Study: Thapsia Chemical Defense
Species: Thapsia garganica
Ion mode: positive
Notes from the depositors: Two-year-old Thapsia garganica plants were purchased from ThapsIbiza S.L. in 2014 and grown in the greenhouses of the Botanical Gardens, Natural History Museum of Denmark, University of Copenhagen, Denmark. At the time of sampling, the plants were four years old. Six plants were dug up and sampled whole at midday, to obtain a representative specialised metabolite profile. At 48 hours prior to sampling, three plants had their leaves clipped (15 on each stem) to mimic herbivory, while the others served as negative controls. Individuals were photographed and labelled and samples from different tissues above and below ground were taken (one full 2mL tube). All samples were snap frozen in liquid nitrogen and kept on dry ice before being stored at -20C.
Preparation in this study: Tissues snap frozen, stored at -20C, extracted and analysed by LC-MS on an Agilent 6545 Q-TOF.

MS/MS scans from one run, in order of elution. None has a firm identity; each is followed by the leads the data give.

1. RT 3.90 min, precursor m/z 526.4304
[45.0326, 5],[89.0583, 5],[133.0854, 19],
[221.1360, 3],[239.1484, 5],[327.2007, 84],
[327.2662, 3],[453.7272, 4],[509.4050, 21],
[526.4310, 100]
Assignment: Ion C27H60NO8+, likely [M+NH4]+ of C27H56O8; structure open. Class: Organooxygen compounds.
Peaks:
45.0326: C2H5O+
239.1484: C10H23O6+
327.2007: C14H31O8+
509.4050: C27H57O8+ (loss of NH3)
526.4310: C27H60NO8+ (precursor)

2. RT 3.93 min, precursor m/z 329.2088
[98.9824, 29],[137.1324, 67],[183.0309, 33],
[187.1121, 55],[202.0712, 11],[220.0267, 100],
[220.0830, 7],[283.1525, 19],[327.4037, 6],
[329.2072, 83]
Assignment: Composition C19H30NaO3+; not identified further. This ion alone may not settle the call.

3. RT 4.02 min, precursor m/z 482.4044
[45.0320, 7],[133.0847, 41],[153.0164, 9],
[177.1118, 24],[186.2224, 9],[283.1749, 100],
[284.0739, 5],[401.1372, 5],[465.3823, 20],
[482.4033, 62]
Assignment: Ion C25H56NO7+, likely [M+NH4]+ of C25H52O7; structure open. Class: Organooxygen compounds. A better scan would help confirm this.
Possible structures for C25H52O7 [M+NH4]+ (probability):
CCCCCCCCCCCCCOCCOCCOCCOCCOCCOCCO 25%
CCCCCCCCCCCC(C)OCCOCCOCCOCCOCCOCCO (in silico) 5%
other 70%
Peaks:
186.2224: C12H28N+
283.1749: C12H27O7+
482.4033: C25H56NO7+ (precursor)

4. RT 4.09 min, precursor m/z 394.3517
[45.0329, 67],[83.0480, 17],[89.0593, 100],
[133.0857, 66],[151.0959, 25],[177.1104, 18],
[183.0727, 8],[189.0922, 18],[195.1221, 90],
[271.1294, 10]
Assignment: Ion C21H48NO5+, likely [M+NH4]+ of C21H44O5; structure open. Class: Organooxygen compounds. A better scan would help confirm this.
Possible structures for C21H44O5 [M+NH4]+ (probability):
2-[2-[2-(2-tridecoxyethoxy)ethoxy]ethoxy]ethanol, CCCCCCCCCCCCCOCCOCCOCCOCCO 12%
2-[2-[2-(2-tridecan-7-yloxyethoxy)ethoxy]ethoxy]ethanol, CCCCCCC(CCCCCC)OCCOCCOCCOCCO 6%
CCCCCCCCCCCC(C)OCCOCCOCCOCCO (in silico) 4%
other 78%
Peaks:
45.0329: C2H5O+
83.0480: C5H7O+
151.0959: C6H15O4+
195.1221: C8H19O5+

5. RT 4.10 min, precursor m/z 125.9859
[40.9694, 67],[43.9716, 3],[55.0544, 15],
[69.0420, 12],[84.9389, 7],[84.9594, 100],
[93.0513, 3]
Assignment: Reads as inorganic or metal-containing ion.

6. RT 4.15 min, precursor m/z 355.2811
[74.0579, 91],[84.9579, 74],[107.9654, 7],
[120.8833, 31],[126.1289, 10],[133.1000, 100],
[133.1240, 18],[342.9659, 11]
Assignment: Ion formula probably C21H39O4+. A better scan would help confirm this.

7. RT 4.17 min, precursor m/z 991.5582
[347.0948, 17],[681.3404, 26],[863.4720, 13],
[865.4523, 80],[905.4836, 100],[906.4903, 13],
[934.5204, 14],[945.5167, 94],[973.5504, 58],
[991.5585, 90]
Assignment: Losses from the precursor: H2O to 973.5504, C2H6O to 945.5167. No confident formula. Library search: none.

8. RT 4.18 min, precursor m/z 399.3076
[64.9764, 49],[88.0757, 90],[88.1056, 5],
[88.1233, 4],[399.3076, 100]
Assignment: Ion formula probably C21H44NaO5+. This ion alone may not settle the call. Some main peaks are unassigned, so the spectrum may be mixed.

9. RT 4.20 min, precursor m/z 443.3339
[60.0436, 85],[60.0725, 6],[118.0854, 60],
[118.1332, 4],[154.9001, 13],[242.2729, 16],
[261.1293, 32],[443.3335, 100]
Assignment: Ion formula probably C23H48NaO6+. This ion alone may not settle the call. Some main peaks are unassigned, so the spectrum may be mixed.

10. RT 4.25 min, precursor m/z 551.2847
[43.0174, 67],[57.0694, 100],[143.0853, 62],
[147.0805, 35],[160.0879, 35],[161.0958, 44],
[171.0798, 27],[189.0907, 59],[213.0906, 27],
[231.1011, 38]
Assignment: Ion formula probably C29H43O10+.
Peaks:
43.0174: C2H3O+
57.0694: C4H9+
143.0853: C11H11+
147.0805: C10H11O+
160.0879: C11H12O+•
161.0958: C11H13O+
171.0798: C12H11O+
189.0907: C12H13O2+
213.0906: C14H13O2+
231.1011: C14H15O3+

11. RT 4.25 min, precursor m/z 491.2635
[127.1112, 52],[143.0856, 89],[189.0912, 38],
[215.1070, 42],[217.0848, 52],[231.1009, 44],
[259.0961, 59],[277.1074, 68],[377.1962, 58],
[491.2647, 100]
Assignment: Ion C27H39O8+, likely [M+H]+ of C27H38O8; structure open.
Peaks:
127.1112: C8H15O+
143.0856: C11H11+
189.0912: C12H13O2+
215.1070: C14H15O2+
217.0848: C13H13O3+
231.1009: C14H15O3+
259.0961: C15H15O4+
277.1074: C15H17O5+
377.1962: C21H29O6+
491.2647: C27H39O8+ (precursor)

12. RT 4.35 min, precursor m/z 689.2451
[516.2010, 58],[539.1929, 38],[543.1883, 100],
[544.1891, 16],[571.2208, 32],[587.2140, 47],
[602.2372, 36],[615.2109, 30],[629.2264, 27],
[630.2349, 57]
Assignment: Losses from the precursor: C6H10O4 to 543.1883. Ranked ion formulas (unconfirmed): C38H38N2NaO9+ (score 0.09, explains 97%). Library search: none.

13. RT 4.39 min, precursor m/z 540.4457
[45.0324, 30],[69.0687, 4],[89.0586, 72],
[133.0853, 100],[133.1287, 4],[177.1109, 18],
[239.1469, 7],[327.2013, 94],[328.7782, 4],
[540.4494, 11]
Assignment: Tentatively CCCCCCCCCCCCCCOCCOCCOCCOCCOCCOCCOCCO or a related isomer (C28H58O8, [M+NH4]+). Class: Organooxygen compounds.
Possible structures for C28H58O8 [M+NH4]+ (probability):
CCCCCCCCCCCCCCOCCOCCOCCOCCOCCOCCOCCO 58%
other 42%
Peaks:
45.0324: C2H5O+
239.1469: C10H23O6+
327.2013: C14H31O8+
540.4494: C28H62NO8+ (precursor)

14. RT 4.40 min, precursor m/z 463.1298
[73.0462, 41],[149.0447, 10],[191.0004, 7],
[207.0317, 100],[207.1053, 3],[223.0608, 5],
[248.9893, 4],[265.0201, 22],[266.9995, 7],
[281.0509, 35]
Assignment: Reads as siloxane background ion.

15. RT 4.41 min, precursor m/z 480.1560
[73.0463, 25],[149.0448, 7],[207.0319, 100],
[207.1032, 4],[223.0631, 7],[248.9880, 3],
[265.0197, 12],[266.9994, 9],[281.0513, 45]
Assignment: Reads as siloxane background ion.
